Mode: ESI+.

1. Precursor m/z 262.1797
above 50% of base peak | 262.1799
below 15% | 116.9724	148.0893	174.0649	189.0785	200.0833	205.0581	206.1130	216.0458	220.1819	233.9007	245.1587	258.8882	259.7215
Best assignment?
Tentative composition C16H24NO2+. Retention 12.5 min.

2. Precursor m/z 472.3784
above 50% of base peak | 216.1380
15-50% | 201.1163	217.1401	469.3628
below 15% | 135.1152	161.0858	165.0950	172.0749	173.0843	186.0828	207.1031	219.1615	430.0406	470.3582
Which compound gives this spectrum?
Tentative composition C30H50NO3+. Retention 12.8 min.
Fragment ions: 216.1380 C14H18NO+ | 172.0749 C11H10NO+

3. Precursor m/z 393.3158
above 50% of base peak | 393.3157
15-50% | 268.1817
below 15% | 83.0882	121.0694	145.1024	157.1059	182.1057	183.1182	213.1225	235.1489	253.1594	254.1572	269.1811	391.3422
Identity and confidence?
Likely formula C28H40O ([M+H]+, ion C28H41O+). A better scan would help confirm this. Retention 12.5 min.
Structure candidates for C28H40O [M+H]+, most likely first: Ergosta-4,6,8(14),22-tetraen-3-one, CC(C)C(C)C=CC(C)C1CCC2=C3C=CC4=CC(=O)CCC4(C)C3CCC21C: 0.34 | C=c1ccc(O)cc1=CC=C1CCCC2(C)C1CCC2C(C)C=CC(C)C(C)C: 0.03 | C=C1C(c2ccc3c(c2C)C=CC(C)(C)O3)=CC(C)(CCCCCC)CC1(C)C: 0.03 | other: 0.60
Fragment ions: 393.3157 C28H41O+ (precursor) | 268.1817 C19H24O+•

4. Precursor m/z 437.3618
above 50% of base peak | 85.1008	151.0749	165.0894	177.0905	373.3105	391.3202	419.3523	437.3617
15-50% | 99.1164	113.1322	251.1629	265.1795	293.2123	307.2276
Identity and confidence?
Tentative composition C27H49O4+. Retention 12.7 min.
Fragment ions: 437.3617 C27H49O4+ (precursor) | 419.3523 C27H47O3+ (loss of H2O) | 391.3202 C25H43O3+ (loss of C2H6O) | 373.3105 C25H41O2+ (loss of C2H8O2) | 265.1795 C16H25O3+ | 251.1629 C15H23O3+ | 177.0905 C11H13O2+ | 151.0749 C9H11O2+ | 113.1322 C8H17+ | 99.1164 C7H15+ | 85.1008 C6H13+

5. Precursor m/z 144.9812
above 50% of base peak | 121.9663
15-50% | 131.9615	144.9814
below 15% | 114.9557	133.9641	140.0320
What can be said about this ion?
Tentative composition C2H7ClO3P+. Some main peaks are unassigned, so the spectrum may be mixed. Retention 12.6 min.

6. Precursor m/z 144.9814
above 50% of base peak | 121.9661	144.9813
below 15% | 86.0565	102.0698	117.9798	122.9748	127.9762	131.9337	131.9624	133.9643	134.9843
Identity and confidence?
Likely inorganic or metal-containing ion. Retention 12.6 min.

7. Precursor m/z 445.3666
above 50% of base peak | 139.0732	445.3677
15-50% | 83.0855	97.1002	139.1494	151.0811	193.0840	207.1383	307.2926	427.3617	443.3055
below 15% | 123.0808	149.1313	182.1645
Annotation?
Tentative composition C29H49O3+. Retention 12.6 min.

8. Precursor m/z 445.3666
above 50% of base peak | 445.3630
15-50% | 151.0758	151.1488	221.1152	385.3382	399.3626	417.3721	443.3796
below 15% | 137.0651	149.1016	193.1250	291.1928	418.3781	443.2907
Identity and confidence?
Mass differences fit CO to 417.3721. Retention 12.5 min.

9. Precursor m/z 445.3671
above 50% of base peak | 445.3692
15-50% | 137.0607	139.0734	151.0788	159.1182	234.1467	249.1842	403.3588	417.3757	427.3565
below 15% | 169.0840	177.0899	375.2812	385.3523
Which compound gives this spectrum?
Mass differences fit H2O to 427.3565. Retention 12.5 min.

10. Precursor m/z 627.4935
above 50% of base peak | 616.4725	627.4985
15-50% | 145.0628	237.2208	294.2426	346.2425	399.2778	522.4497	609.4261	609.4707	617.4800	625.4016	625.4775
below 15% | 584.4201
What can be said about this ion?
No annotation. Retention 12.6 min.

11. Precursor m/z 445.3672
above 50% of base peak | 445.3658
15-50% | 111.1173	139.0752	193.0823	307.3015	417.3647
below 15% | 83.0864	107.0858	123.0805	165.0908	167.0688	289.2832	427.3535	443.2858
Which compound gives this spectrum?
Tentative composition C29H49O3+. Retention 12.6 min.

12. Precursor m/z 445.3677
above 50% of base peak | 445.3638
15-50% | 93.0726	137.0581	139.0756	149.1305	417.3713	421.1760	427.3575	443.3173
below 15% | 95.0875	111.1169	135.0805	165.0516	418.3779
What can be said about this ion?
Tentative composition C29H49O3+. Retention 12.6 min.

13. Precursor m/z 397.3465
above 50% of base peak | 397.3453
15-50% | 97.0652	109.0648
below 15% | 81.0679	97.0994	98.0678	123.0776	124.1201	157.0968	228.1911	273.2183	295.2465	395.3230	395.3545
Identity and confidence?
Tentative composition C28H45O+. Retention 12.7 min.

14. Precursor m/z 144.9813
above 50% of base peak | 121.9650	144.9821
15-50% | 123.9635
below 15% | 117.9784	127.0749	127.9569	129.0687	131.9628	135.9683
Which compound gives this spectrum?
Likely inorganic or metal-containing ion. Retention 12.5 min.

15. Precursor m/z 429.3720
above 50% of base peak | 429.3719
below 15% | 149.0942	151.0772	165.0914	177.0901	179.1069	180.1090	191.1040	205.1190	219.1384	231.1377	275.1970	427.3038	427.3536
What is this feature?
Ion formula C29H49O2+; adduct and structure open. Retention 12.7 min.

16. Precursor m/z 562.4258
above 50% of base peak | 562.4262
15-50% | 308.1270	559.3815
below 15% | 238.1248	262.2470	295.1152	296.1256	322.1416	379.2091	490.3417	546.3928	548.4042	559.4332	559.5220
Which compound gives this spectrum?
Unknown. Retention 12.7 min.

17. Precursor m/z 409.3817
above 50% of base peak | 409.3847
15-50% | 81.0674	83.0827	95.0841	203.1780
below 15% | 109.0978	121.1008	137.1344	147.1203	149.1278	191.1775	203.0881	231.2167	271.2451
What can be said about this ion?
Fragments with one fitting formula: 149.1278 C6H17N2O2+, 121.1008 C9H13+. Retention 12.7 min.

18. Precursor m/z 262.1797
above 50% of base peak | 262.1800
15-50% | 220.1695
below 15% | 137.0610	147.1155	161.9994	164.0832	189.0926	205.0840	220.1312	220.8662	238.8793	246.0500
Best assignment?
Tentative composition C16H24NO2+. Retention 12.7 min.

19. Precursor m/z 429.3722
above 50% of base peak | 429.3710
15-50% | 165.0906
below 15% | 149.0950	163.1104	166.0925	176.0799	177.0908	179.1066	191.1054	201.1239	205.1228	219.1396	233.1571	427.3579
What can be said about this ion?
Ion formula C29H49O2+; adduct and structure open. A better scan would help confirm this. Retention 12.7 min.
Fragment ions: 429.3710 C29H49O2+ (precursor) | 191.1054 C12H15O2+ | 179.1066 C11H15O2+ | 177.0908 C11H13O2+ | 165.0906 C10H13O2+ | 163.1104 C11H15O+ | 149.0950 C10H13O+

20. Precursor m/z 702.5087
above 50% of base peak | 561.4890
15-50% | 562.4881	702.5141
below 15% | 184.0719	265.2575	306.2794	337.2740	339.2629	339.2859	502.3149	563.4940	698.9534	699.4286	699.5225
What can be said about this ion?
Tentative composition C38H73NO8P+. Class: Glycerophospholipids. Retention 12.7 min.
Fragment ions: 337.2740 C21H37O3+ | 306.2794 C20H36NO+ | 184.0719 C5H15NO4P+

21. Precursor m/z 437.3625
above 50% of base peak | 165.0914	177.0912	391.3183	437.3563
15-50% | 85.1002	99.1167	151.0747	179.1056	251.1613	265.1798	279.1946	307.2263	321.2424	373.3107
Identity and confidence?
Fragments with one fitting formula: 99.1167 C7H15+, 85.1002 C6H13+. Retention 12.7 min.

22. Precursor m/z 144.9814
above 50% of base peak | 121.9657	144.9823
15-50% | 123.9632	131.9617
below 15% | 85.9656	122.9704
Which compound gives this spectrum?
Likely inorganic or metal-containing ion. Retention 12.8 min.

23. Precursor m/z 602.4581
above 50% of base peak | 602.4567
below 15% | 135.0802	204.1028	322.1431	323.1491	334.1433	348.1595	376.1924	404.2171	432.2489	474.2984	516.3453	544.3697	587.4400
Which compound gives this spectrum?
Fragments with one fitting formula: 135.0802 C9H11O+. Retention 12.7 min.

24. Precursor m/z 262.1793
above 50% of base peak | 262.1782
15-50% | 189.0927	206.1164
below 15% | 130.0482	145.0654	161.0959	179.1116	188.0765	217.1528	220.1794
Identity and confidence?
Tentative composition C16H24NO2+. Retention 12.6 min.

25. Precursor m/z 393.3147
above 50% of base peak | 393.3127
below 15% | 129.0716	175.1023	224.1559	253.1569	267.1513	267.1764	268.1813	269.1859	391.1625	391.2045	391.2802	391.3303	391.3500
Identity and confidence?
Likely formula C28H40O ([M+H]+, ion C28H41O+). Retention 12.5 min.

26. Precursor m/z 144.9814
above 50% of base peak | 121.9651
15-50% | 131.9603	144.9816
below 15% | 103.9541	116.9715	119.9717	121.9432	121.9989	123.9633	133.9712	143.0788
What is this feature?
Likely inorganic or metal-containing ion. Retention 12.8 min.

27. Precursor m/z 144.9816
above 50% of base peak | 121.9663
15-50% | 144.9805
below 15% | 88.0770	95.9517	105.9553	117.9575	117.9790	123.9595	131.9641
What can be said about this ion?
Likely inorganic or metal-containing ion. Retention 12.5 min.

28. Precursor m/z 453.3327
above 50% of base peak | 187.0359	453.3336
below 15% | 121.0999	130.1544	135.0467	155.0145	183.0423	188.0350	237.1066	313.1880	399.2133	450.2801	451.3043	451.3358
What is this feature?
Tentative composition C28H46NaO3+. This ion alone may not settle the call. Retention 12.8 min.
Fragment ions: 453.3336 C28H46NaO3+ (precursor) | 187.0359 C9H8NaO3+ | 121.0999 C9H13+

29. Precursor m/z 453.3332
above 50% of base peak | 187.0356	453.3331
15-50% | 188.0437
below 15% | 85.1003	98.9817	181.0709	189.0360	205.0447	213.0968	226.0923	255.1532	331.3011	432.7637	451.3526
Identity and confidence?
Tentative composition C28H46NaO3+. This ion alone may not settle the call. Retention 12.8 min.
Fragment ions: 453.3331 C28H46NaO3+ (precursor) | 188.0437 C9H9NaO3+• | 187.0356 C9H8NaO3+ | 85.1003 C6H13+

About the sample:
Species: Mus musculus
MS platform: maXis
Run details: health: autism spectrum disorder model
Title: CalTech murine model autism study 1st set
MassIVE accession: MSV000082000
